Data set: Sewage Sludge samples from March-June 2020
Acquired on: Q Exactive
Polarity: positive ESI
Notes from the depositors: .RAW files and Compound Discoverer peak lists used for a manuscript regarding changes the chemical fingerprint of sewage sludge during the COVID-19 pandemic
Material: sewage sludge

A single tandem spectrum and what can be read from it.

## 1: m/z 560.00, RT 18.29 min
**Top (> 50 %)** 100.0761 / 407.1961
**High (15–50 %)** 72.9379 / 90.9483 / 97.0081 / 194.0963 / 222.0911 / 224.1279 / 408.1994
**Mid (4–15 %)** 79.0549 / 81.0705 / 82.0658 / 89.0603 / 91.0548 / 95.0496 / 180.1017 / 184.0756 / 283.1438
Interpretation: Reads as inorganic or metal-containing ion. This scan alone may not settle the call. Confidence 0.78.
